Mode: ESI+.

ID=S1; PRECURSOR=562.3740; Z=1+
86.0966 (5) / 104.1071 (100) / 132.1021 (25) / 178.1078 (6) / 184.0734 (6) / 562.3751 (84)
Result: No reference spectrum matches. Formula: undetermined. Small ions: 132.1021 C6H14NO2+, 104.1071 C5H14NO+, 86.0966 C5H12N+. Elutes at 605 s.

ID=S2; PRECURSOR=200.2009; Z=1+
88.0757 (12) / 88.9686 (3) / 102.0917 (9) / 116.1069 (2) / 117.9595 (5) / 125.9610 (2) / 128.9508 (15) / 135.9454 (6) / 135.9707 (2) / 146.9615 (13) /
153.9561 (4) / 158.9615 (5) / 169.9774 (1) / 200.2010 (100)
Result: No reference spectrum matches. Formula: undetermined. Small ions: 116.1069 C6H14NO+, 102.0917 C5H12NO+, 88.0757 C4H10NO+. Elutes at 606 s.

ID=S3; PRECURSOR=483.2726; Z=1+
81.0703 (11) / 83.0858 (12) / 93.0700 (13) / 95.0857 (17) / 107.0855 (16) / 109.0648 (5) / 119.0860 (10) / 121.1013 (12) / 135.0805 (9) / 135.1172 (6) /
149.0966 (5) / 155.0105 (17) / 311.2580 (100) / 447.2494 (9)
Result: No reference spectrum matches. Formula: undetermined. Small ions: 149.0966 C10H13O+, 135.1172 C10H15+, 135.0805 C9H11O+, 121.1013 C9H13+, 119.0860 C9H11+, 109.0648 C7H9O+, 107.0855 C8H11+, 95.0857 C7H11+, 93.0700 C7H9+, 83.0858 C6H11+, 81.0703 C6H9+. Elutes at 607 s.

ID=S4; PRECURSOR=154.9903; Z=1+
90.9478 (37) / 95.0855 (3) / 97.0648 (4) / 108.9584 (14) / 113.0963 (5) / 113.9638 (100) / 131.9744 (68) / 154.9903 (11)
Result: Likely iron adduct ion: FeC4H7N2O+. Confidence 0.92. Elutes at 608 s.

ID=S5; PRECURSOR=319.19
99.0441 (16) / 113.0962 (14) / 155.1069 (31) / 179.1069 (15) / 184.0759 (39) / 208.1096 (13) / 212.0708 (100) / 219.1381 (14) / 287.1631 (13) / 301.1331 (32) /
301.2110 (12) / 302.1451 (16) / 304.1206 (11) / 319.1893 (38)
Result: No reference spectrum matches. Formula: undetermined. Small ions: 155.1069 C9H15O2+, 113.0962 C7H13O+, 99.0441 C5H7O2+. Elutes at 609 s.

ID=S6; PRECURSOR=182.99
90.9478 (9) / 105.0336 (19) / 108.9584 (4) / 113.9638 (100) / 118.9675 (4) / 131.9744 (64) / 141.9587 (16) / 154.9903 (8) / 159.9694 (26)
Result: Likely inorganic or metal-containing ion. Confidence 0.80. Elutes at 610 s.

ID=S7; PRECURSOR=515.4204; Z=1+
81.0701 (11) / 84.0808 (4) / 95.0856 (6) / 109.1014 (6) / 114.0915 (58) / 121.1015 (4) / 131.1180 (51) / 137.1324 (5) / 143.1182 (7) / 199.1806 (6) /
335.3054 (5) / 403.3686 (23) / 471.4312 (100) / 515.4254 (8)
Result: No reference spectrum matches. Formula: undetermined. Small ions: 143.1182 C7H15N2O+, 131.1180 C6H15N2O+, 114.0915 C6H12NO+, 109.1014 C8H13+, 95.0856 C7H11+, 81.0701 C6H9+. Elutes at 610 s.

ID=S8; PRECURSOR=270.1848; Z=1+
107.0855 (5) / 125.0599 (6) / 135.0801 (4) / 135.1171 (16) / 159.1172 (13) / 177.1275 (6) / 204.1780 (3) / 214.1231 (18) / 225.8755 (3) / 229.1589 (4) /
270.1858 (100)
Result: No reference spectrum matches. Formula: undetermined. Small ions: 135.1171 C10H15+, 107.0855 C8H11+. Elutes at 610 s.

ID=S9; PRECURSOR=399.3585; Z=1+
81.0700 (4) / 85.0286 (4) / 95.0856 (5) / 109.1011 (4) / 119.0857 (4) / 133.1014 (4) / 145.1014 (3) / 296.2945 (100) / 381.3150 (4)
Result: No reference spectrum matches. Formula: undetermined. Elutes at 612 s.

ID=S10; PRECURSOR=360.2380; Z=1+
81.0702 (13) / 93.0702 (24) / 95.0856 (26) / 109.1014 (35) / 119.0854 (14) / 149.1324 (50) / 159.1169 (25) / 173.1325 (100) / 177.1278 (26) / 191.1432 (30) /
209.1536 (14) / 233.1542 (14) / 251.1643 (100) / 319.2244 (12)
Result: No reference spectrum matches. Formula: undetermined. Small ions: 149.1324 C11H17+, 119.0854 C9H11+, 109.1014 C8H13+, 95.0856 C7H11+, 93.0702 C7H9+, 81.0702 C6H9+. Elutes at 613 s.

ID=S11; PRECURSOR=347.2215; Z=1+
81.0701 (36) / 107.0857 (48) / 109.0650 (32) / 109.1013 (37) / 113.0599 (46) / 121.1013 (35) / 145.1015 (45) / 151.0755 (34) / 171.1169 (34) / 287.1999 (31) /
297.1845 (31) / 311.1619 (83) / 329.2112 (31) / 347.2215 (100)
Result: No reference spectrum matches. Formula: undetermined. Small ions: 171.1169 C13H15+, 121.1013 C9H13+, 113.0599 C6H9O2+, 109.1013 C8H13+, 109.0650 C7H9O+, 107.0857 C8H11+, 81.0701 C6H9+. Elutes at 615 s.

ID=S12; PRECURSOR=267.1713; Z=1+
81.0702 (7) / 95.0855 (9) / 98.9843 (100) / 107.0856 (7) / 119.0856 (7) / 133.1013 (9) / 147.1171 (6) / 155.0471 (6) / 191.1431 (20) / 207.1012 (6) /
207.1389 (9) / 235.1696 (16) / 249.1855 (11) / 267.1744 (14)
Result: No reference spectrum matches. Formula: undetermined. Small ions: 147.1171 C11H15+, 119.0856 C9H11+, 107.0856 C8H11+, 95.0855 C7H11+, 81.0702 C6H9+. Elutes at 615 s.

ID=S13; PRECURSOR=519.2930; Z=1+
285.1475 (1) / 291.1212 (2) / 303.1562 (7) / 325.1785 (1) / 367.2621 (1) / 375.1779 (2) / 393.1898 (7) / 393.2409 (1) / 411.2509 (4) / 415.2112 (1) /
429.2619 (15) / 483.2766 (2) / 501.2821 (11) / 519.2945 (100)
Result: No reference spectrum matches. Formula: undetermined. Elutes at 617 s.

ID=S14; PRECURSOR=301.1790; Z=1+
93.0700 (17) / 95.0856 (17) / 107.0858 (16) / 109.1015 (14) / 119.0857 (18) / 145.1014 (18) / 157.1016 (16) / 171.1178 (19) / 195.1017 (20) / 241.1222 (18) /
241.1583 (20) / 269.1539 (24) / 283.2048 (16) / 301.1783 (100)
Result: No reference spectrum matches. Formula: undetermined. Small ions: 171.1178 C13H15+, 119.0857 C9H11+, 109.1015 C8H13+, 107.0858 C8H11+, 95.0856 C7H11+, 93.0700 C7H9+. Elutes at 618 s.

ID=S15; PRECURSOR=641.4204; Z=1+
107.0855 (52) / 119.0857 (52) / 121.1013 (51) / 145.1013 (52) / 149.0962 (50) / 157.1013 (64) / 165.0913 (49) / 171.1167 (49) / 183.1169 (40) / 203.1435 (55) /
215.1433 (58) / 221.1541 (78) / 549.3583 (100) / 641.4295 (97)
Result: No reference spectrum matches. Formula: undetermined. Small ions: 171.1167 C13H15+, 149.0962 C10H13O+, 121.1013 C9H13+, 119.0857 C9H11+, 107.0855 C8H11+. Elutes at 621 s.

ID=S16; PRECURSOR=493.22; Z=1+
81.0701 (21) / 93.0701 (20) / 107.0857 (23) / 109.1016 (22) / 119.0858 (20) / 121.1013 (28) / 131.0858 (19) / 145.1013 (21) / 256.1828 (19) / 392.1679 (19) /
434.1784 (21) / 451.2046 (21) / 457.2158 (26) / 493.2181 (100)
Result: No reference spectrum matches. Formula: undetermined. Small ions: 131.0858 C10H11+, 121.1013 C9H13+, 119.0858 C9H11+, 109.1016 C8H13+, 107.0857 C8H11+, 93.0701 C7H9+, 81.0701 C6H9+. Elutes at 621 s.

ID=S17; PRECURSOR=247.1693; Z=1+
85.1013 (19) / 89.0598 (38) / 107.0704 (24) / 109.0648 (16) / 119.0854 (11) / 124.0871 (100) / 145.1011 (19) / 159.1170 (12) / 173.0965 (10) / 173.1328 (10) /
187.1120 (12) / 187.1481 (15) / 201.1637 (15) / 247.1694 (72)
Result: Possibly a dimer of the ion at 124.0871. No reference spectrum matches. Formula: undetermined. Small ions: 173.1328 C13H17+, 119.0854 C9H11+, 109.0648 C7H9O+, 89.0598 C4H9O2+, 85.1013 C6H13+. Elutes at 621 s.

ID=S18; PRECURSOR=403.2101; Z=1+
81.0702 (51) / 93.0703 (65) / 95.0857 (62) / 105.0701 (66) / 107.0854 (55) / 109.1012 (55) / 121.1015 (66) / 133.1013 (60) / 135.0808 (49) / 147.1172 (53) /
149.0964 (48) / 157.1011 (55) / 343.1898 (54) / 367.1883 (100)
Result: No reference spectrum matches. Formula: undetermined. Small ions: 149.0964 C10H13O+, 147.1172 C11H15+, 135.0808 C9H11O+, 121.1015 C9H13+, 109.1012 C8H13+, 107.0854 C8H11+, 105.0701 C8H9+, 95.0857 C7H11+, 93.0703 C7H9+, 81.0702 C6H9+. Elutes at 622 s.

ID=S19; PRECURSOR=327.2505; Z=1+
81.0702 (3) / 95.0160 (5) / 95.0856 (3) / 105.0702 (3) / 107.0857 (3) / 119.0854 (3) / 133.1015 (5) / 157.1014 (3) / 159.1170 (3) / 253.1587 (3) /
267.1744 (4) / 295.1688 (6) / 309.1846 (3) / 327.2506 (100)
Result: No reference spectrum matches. Formula: undetermined. Small ions: 119.0854 C9H11+, 107.0857 C8H11+, 105.0702 C8H9+, 95.0856 C7H11+, 81.0702 C6H9+. Elutes at 624 s.

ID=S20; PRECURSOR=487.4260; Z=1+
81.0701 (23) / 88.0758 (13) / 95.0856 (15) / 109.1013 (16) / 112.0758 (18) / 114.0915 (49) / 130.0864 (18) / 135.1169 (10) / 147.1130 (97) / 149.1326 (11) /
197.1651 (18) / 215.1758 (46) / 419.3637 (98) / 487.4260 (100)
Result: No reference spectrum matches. Formula: undetermined. Small ions: 149.1326 C11H17+, 147.1130 C6H15N2O2+, 135.1169 C10H15+, 130.0864 C6H12NO2+, 114.0915 C6H12NO+, 112.0758 C6H10NO+, 109.1013 C8H13+, 95.0856 C7H11+, 88.0758 C4H10NO+, 81.0701 C6H9+. Elutes at 626 s.

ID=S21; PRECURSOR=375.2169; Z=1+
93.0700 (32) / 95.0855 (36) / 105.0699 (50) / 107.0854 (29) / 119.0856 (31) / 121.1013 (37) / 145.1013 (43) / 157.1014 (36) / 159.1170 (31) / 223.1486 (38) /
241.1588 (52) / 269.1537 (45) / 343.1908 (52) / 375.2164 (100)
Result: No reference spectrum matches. Formula: undetermined. Small ions: 121.1013 C9H13+, 119.0856 C9H11+, 107.0854 C8H11+, 105.0699 C8H9+, 95.0855 C7H11+, 93.0700 C7H9+. Elutes at 629 s.

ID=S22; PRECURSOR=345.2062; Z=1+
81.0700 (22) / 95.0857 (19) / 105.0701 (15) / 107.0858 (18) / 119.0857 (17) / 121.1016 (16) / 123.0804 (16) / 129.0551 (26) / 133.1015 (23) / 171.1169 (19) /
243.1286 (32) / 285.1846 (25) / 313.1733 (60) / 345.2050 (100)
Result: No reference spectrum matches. Formula: undetermined. Small ions: 171.1169 C13H15+, 129.0551 C6H9O3+, 121.1016 C9H13+, 119.0857 C9H11+, 107.0858 C8H11+, 105.0701 C8H9+, 95.0857 C7H11+, 81.0700 C6H9+. Elutes at 629 s.

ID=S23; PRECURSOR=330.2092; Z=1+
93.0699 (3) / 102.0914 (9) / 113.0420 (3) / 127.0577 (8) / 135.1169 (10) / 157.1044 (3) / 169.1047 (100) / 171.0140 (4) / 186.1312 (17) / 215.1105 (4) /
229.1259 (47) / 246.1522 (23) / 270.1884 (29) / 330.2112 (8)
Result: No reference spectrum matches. Formula: undetermined. Small ions: 135.1169 C10H15+, 102.0914 C5H12NO+. Elutes at 630 s.

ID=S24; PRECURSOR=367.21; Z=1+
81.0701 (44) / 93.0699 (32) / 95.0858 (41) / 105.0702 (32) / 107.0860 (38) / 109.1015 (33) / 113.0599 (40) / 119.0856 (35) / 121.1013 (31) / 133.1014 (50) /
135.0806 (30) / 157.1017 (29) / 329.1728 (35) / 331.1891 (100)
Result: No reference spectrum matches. Formula: undetermined. Small ions: 135.0806 C9H11O+, 121.1013 C9H13+, 119.0856 C9H11+, 113.0599 C6H9O2+, 109.1015 C8H13+, 107.0860 C8H11+, 105.0702 C8H9+, 95.0858 C7H11+, 93.0699 C7H9+, 81.0701 C6H9+. Elutes at 632 s.

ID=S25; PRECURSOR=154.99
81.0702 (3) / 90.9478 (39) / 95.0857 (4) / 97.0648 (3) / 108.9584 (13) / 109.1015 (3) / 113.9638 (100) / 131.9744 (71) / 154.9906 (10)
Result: Likely iron adduct ion: FeC4H7N2O+. Confidence 0.92. Elutes at 632 s.

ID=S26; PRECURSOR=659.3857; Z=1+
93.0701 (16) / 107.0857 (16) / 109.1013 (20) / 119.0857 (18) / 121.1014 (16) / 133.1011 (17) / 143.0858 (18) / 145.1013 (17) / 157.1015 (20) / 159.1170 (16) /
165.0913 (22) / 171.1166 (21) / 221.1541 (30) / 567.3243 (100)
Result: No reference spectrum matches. Formula: undetermined. Small ions: 171.1166 C13H15+, 143.0858 C11H11+, 121.1014 C9H13+, 119.0857 C9H11+, 109.1013 C8H13+, 107.0857 C8H11+, 93.0701 C7H9+. Elutes at 634 s.

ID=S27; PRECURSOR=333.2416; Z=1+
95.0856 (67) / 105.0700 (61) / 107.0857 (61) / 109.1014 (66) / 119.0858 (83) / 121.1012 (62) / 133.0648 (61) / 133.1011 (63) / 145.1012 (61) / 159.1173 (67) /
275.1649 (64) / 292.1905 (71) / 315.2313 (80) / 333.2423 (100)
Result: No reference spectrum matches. Formula: undetermined. Small ions: 121.1012 C9H13+, 119.0858 C9H11+, 109.1014 C8H13+, 107.0857 C8H11+, 105.0700 C8H9+, 95.0856 C7H11+. Elutes at 634 s.

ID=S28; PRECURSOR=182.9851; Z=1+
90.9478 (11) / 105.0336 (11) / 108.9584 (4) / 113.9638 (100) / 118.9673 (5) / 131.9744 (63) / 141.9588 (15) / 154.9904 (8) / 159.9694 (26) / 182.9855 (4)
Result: Likely inorganic or metal-containing ion. Confidence 0.80. Elutes at 636 s.

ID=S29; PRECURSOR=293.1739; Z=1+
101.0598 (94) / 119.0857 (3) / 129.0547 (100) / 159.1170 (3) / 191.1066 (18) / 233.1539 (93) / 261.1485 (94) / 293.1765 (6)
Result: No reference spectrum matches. Formula: undetermined. Small ions: 129.0547 C6H9O3+, 101.0598 C5H9O2+. Elutes at 637 s.

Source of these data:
Source given for the study: environmental samples
Instrument: Q Exactive
Method: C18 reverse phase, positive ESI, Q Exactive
Material: seawater dissolved organic matter
Latitude and longitude as deposited: 34.85 N, 121.53 W
Extract: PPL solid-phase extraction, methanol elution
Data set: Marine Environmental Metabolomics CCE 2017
